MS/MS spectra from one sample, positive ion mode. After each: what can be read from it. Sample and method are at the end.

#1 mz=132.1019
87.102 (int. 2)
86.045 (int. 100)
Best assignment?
Ion formula C6H14NO2+; adduct and structure open. Some main peaks are unassigned, so the spectrum may be mixed. tR 12.3 min. CE 35.

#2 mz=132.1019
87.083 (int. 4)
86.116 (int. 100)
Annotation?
Ion formula C6H14NO2+; adduct and structure open. This scan alone may not settle the call. Some main peaks are unassigned, so the spectrum may be mixed. tR 12.3 min. CE 35.

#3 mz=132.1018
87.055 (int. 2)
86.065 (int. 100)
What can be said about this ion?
Ion formula C6H14NO2+; adduct and structure open. This scan alone may not settle the call. Some main peaks are unassigned, so the spectrum may be mixed. tR 12.3 min. CE 35.

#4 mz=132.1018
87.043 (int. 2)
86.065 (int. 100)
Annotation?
Ion formula probably C6H14NO2+. Some main peaks are unassigned, so the spectrum may be mixed. tR 12.3 min. CE 35.

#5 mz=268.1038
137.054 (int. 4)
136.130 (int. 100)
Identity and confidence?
Ion formula C10H14N5O4+; adduct and structure open. This scan alone may not settle the call. Some main peaks are unassigned, so the spectrum may be mixed. tR 12.3 min. CE 35.

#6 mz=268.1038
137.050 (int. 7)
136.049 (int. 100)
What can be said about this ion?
[M+H]+ of C10H13N5O4, probably Adenosine, Nc1ncnc2c1ncn2C1OC(CO)C(O)C1O. This scan alone may not settle the call. tR 12.3 min. CE 35.
Candidates for C10H13N5O4 [M+H]+, with the chance of each: Adenosine, Nc1ncnc2c1ncn2C1OC(CO)C(O)C1O, p=0.70; other, p=0.30

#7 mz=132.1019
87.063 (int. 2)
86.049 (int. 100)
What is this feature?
Ion formula C6H14NO2+; adduct and structure open. Some main peaks are unassigned, so the spectrum may be mixed. tR 12.3 min. CE 35.

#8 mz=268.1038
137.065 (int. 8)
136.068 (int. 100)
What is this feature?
Ion formula C10H14N5O4+; adduct and structure open. This scan alone may not settle the call. Some main peaks are unassigned, so the spectrum may be mixed. tR 12.4 min. CE 35.

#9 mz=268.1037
137.088 (int. 5)
136.087 (int. 100) C7H10N3+
Identity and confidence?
[M+H]+ of C10H13N5O4, probably Adenosine, Nc1ncnc2c1ncn2C1OC(CO)C(O)C1O. This scan alone may not settle the call. tR 12.4 min. CE 35.
Candidates for C10H13N5O4 [M+H]+, with the chance of each: Adenosine, Nc1ncnc2c1ncn2C1OC(CO)C(O)C1O, p=0.70; other, p=0.30

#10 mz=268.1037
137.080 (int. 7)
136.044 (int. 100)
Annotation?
Ion formula probably C10H14N5O4+. This scan alone may not settle the call. Some main peaks are unassigned, so the spectrum may be mixed. tR 12.4 min. CE 35.

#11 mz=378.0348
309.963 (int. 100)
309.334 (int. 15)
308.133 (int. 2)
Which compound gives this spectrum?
Likely inorganic or metal-containing ion. This scan alone may not settle the call. tR 12.4 min. CE 35.

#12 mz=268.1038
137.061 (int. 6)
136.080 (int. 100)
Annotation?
Ion formula probably C10H14N5O4+. This scan alone may not settle the call. Some main peaks are unassigned, so the spectrum may be mixed. tR 12.4 min. CE 35.

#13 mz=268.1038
137.062 (int. 7)
136.040 (int. 100) C7H6NO2+
Annotation?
Ion formula probably C10H14N5O4+. This scan alone may not settle the call. tR 12.4 min. CE 35.

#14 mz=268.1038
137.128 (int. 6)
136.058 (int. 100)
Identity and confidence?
Ion formula probably C10H14N5O4+. tR 12.4 min. CE 35.

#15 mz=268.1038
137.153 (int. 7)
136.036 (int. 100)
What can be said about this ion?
Ion formula probably C10H14N5O4+. This scan alone may not settle the call. tR 12.4 min. CE 35.

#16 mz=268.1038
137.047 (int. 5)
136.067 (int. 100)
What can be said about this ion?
Ion formula C10H14N5O4+; adduct and structure open. This scan alone may not settle the call. Some main peaks are unassigned, so the spectrum may be mixed. tR 12.5 min. CE 35.

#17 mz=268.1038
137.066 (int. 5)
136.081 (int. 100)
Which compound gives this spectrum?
Ion formula probably C10H14N5O4+. This scan alone may not settle the call. tR 12.5 min. CE 35.

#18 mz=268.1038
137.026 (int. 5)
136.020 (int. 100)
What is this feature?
Ion formula C10H14N5O4+; adduct and structure open. This scan alone may not settle the call. Some main peaks are unassigned, so the spectrum may be mixed. tR 12.5 min. CE 35.

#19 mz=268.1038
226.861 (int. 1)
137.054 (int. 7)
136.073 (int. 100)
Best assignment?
Ion formula C10H14N5O4+; adduct and structure open. This scan alone may not settle the call. tR 12.5 min. CE 35.

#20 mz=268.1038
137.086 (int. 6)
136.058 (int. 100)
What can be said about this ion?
[M+H]+ of C10H13N5O4, probably Adenosine, Nc1ncnc2c1ncn2C1OC(CO)C(O)C1O. This scan alone may not settle the call. tR 12.5 min. CE 35.
Candidates for C10H13N5O4 [M+H]+, with the chance of each: Adenosine, Nc1ncnc2c1ncn2C1OC(CO)C(O)C1O, p=0.76; other, p=0.24

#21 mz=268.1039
137.139 (int. 5)
136.072 (int. 100) C3H10N3O3+
Which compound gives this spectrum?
Ion formula probably C10H14N5O4+. This scan alone may not settle the call. tR 12.5 min. CE 35.
Candidates for C10H13N5O4 [M+H]+, with the chance of each: Adenosine, Nc1ncnc2c1ncn2C1OC(CO)C(O)C1O, p=0.16; other, p=0.84

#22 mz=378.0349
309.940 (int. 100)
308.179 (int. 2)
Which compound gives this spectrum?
Likely inorganic or metal-containing ion. This scan alone may not settle the call. tR 12.6 min. CE 35.

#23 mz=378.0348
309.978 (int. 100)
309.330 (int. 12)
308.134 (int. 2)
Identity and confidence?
Likely inorganic or metal-containing ion. This scan alone may not settle the call. tR 12.7 min. CE 35.

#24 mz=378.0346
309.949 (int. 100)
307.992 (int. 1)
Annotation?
Likely inorganic or metal-containing ion. This scan alone may not settle the call. tR 12.7 min. CE 35.

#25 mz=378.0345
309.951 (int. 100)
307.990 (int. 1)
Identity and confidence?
Likely inorganic or metal-containing ion. This scan alone may not settle the call. tR 12.7 min. CE 35.

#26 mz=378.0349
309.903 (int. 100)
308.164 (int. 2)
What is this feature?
Likely inorganic or metal-containing ion. This scan alone may not settle the call. tR 12.7 min. CE 35.

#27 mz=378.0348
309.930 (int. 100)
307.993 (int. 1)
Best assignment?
Likely inorganic or metal-containing ion. This scan alone may not settle the call. tR 12.8 min. CE 35.

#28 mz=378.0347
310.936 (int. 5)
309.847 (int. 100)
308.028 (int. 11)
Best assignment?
Likely inorganic or metal-containing ion. This scan alone may not settle the call. tR 13.0 min. CE 35.

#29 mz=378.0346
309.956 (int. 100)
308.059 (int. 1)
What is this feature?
Likely inorganic or metal-containing ion. This scan alone may not settle the call. tR 13.8 min. CE 35.

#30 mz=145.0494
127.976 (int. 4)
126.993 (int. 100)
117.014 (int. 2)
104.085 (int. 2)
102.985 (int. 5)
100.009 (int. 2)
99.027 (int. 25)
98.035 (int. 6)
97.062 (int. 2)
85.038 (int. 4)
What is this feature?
Ion formula probably C6H9O4+. Some main peaks are unassigned, so the spectrum may be mixed. tR 14.0 min. CE 35.

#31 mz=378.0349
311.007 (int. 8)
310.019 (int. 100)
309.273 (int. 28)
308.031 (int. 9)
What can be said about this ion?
Likely inorganic or metal-containing ion. This scan alone may not settle the call. tR 14.4 min. CE 35.

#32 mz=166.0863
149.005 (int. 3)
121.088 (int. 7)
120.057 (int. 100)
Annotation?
Ion formula C9H12NO2+; adduct and structure open. This scan alone may not settle the call. tR 14.6 min. CE 35.
Candidates for C9H11NO2 [M+H]+, with the chance of each: 1-(4-methoxyphenyl)-N-methylmethanimine oxide, COc1ccc(C=[N+](C)[O-])cc1, p=0.15; 1-methoxy-2-methyl-4-(nitrosomethyl)benzene, COc1ccc(CN=O)cc1C, p=0.04; 2-ethyl-4-(nitrosomethyl)phenol, CCc1cc(CN=O)ccc1O, p=0.04; other, p=0.77

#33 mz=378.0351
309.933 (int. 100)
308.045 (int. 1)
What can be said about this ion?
Likely inorganic or metal-containing ion. This scan alone may not settle the call. tR 14.6 min. CE 35.

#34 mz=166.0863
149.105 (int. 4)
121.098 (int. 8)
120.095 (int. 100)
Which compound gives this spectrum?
Ion formula probably C9H12NO2+. tR 14.6 min. CE 35.

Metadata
Listed for the study as a whole: Jatropha curcas, blank sample
MS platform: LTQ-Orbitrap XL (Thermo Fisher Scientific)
Run details: tissue: fruit; isolate: KDRI2022_SE15_JC0002; organism: Jatropha curcas
Title: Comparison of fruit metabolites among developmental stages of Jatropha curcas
